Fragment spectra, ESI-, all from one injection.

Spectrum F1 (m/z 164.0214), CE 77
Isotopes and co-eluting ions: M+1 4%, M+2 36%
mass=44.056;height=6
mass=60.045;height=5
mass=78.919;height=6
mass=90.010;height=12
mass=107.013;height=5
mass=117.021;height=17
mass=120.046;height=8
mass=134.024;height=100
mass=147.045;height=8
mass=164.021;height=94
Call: The ion is C5H2N5O2-. RT 4.7 min.

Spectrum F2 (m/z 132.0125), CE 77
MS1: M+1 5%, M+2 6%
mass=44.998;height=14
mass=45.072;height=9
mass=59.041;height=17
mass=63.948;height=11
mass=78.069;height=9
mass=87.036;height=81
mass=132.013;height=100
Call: Tentative composition C4H6NO2S-. A better scan would help confirm this. RT 4.8 min.

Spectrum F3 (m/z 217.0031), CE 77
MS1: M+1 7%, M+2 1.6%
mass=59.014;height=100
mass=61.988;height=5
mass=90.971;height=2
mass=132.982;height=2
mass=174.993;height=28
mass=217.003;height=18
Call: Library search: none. No confident formula. Losses from the precursor: C2H2O to 174.993. Fragments with one fitting formula: 59.014 C2H3O2-. RT 4.8 min.

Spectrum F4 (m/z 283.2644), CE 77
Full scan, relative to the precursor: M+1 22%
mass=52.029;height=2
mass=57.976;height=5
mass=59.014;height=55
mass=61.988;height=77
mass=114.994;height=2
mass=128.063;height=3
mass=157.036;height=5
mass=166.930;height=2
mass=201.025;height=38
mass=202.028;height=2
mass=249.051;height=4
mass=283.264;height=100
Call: Tentative composition C18H35O2-. RT 4.7 min.

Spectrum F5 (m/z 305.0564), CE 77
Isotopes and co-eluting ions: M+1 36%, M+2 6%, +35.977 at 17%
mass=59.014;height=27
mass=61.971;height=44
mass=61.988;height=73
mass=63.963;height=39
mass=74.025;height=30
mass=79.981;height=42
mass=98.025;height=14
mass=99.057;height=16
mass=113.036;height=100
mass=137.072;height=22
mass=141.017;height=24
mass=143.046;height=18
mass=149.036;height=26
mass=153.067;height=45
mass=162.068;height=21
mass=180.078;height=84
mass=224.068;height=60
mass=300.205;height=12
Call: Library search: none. No confident formula. Fragments with one fitting formula: 153.067 C7H9N2O2-, 143.046 C5H7N2O3-, 137.072 C7H9N2O-, 113.036 C4H5N2O2-, 99.057 C4H7N2O-, 98.025 C4H4NO2-, 74.025 C2H4NO2-, 59.014 C2H3O2-. RT 4.8 min.

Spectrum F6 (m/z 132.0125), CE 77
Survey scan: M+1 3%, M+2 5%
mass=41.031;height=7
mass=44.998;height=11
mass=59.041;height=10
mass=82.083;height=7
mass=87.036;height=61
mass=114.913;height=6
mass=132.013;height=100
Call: Tentative composition C4H6NO2S-. A better scan would help confirm this. RT 4.7 min.

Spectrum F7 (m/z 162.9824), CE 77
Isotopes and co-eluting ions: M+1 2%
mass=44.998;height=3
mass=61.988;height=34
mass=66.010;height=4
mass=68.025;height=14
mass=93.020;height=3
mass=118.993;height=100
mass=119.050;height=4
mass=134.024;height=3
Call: Tentative composition C3F5O2-. Confidence 0.87. RT 4.8 min.
Fragment ions: 118.993 = C2F5- loss of CO2

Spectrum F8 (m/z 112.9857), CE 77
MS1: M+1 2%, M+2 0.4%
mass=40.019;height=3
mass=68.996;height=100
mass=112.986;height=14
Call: Likely Trifluoroacetic acid, O=C(O)C(F)(F)F (C2HF3O2, [M-H]-). Likely class: Carboxylic acids and derivatives. Confidence 0.82. RT 4.7 min.
Fragment ions: 112.986 = C2F3O2- (precursor); 68.996 = CF3- loss of CO2
Chance of each structure for C2HF3O2 [M-H]-: 0.82 Trifluoroacetic acid, O=C(O)C(F)(F)F; 0.18 not listed

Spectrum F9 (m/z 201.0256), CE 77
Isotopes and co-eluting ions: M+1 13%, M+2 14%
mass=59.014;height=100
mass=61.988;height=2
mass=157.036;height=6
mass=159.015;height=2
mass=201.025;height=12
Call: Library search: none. Ranked ion formulas (unconfirmed): C5H13O4S2-, score 0.14. RT 4.8 min.

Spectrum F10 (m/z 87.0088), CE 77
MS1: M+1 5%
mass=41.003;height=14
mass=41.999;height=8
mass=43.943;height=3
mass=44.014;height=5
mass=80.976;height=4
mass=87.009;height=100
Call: The ion is C3H3O3-. RT 4.8 min.

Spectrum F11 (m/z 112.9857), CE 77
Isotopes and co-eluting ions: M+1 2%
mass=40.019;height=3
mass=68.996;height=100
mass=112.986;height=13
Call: Likely Trifluoroacetic acid, O=C(O)C(F)(F)F (C2HF3O2, [M-H]-). Likely class: Carboxylic acids and derivatives. Confidence 0.82. RT 4.7 min.
Fragment ions: 112.986 = C2F3O2- (precursor); 68.996 = CF3- loss of CO2
Chance of each structure for C2HF3O2 [M-H]-: 0.82 Trifluoroacetic acid, O=C(O)C(F)(F)F; 0.18 not listed

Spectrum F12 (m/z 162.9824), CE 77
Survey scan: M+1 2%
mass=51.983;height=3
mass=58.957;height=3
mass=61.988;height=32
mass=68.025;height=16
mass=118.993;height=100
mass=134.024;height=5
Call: Tentative composition C3F5O2-. Confidence 0.87. RT 4.7 min.
Fragment ions: 118.993 = C2F5- loss of CO2

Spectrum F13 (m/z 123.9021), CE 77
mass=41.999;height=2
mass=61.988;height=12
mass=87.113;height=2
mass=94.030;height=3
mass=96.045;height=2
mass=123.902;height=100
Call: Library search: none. No confident formula. RT 4.7 min.

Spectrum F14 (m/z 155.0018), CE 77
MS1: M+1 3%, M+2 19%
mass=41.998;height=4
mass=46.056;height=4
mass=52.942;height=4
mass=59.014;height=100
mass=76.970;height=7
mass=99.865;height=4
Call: Tentative composition C3H7O5S-. A better scan would help confirm this. Confidence 0.82. RT 4.8 min.
Fragment ions: 76.970 = CHO2S- loss of C2H6O3; 59.014 = C2H3O2- loss of CH4O3S

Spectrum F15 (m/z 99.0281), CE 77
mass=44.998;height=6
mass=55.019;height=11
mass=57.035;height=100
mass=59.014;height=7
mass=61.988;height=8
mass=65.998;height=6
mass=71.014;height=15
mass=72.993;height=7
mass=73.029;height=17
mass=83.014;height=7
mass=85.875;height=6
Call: Tentative composition C4H4NO2-. What was isolated is the M+1 isotope of that ion. The spectrum may be mixed. RT 4.7 min.

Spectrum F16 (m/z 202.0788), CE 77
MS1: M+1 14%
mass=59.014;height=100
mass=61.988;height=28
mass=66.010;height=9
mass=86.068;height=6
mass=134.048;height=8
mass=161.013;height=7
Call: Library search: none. No confident formula. RT 4.8 min.

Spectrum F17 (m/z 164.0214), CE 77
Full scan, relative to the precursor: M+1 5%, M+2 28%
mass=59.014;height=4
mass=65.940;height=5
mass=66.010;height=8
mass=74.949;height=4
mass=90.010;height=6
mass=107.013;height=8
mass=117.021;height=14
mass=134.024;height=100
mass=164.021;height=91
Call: The ion is C5H2N5O2-. RT 4.6 min.

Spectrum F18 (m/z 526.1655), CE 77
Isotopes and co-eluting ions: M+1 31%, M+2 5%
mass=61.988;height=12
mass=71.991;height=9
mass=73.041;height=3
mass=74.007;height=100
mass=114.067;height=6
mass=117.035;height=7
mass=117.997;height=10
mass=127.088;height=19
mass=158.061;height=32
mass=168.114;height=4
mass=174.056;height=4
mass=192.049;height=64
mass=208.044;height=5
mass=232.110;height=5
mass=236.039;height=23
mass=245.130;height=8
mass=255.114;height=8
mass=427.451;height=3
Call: Tentative composition C26H28N3O7S-. Confidence 0.76. RT 4.7 min.
Fragment ions: 255.114 = C15H15N2O2-; 245.130 = C14H17N2O2-; 236.039 = C11H10NO3S-; 232.110 = C12H14N3O2-; 208.044 = C10H10NO2S-; 192.049 = C10H10NOS-; 174.056 = C10H8NO2-; 168.114 = C8H14N3O-; 158.061 = C10H8NO-; 127.088 = C6H11N2O-; 117.997 = C3H4NO2S-; 117.035 = C8H5O-; 114.067 = C4H8N3O-; 74.007 = C2H4NS-; 71.991 = C2H2NS-

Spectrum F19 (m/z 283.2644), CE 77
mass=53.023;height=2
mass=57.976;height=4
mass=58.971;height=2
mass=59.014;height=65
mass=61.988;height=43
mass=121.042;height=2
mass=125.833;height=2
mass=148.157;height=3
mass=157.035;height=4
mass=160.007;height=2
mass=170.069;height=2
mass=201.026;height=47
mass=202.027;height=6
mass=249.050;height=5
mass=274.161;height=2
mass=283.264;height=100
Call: Tentative composition C18H35O2-. The spectrum may be mixed. RT 4.8 min.

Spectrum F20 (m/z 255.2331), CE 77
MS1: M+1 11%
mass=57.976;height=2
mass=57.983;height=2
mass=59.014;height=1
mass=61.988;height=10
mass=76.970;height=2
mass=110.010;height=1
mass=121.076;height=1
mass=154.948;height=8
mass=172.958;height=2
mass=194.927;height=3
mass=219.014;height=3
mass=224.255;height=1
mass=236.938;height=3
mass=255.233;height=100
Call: The ion is C16H31O2-. RT 4.7 min.

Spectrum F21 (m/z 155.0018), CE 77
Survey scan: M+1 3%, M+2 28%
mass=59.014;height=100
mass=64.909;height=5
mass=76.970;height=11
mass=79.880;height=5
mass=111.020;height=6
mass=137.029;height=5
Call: Tentative composition C3H7O5S-. A better scan would help confirm this. Confidence 0.82. RT 4.7 min.
Fragment ions: 76.970 = CHO2S- loss of C2H6O3; 59.014 = C2H3O2- loss of CH4O3S

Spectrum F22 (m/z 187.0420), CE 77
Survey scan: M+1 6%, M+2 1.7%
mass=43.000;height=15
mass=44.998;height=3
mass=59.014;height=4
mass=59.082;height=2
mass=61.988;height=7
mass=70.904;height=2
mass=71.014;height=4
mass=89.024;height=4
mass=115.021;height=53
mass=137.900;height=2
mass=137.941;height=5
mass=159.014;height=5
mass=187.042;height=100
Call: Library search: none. No confident formula. Fragments with one fitting formula: 89.024 C3H5O3-, 71.014 C3H3O2-, 59.014 C2H3O2-. RT 4.7 min.

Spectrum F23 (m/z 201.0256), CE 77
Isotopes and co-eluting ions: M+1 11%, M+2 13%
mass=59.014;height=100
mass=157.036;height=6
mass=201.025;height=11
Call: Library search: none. Ranked ion formulas (unconfirmed): C5H13O4S2-, score 0.17. RT 4.9 min.

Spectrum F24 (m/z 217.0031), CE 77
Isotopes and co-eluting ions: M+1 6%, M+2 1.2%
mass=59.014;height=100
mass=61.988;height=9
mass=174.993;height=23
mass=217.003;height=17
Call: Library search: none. Ranked ion formulas (unconfirmed): C4H11O6P2-, score 0.11. Losses from the precursor: C2H2O to 174.993. Fragments with one fitting formula: 59.014 C2H3O2-. RT 4.7 min.

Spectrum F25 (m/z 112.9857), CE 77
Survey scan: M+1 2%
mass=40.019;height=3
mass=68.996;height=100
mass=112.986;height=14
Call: Likely Trifluoroacetic acid, O=C(O)C(F)(F)F (C2HF3O2, [M-H]-). Likely class: Carboxylic acids and derivatives. Confidence 0.82. RT 4.8 min.
Fragment ions: 112.986 = C2F3O2- (precursor); 68.996 = CF3- loss of CO2
Chance of each structure for C2HF3O2 [M-H]-: 0.82 Trifluoroacetic acid, O=C(O)C(F)(F)F; 0.18 not listed

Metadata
Organism: Mus musculus
Instrument: Thermo orbitrap exploris 240
Study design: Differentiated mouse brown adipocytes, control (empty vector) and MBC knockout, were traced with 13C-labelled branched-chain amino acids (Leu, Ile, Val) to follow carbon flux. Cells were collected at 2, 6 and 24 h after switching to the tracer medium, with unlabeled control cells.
Material: differentiated brown adipocytes
Treatment: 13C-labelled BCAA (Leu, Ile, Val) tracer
Time: 2 h
Genotype: MBC knockout
Sample: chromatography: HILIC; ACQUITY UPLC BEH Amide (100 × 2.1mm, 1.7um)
Title: 13C BCAA tracing in differentiated brown adipocyte
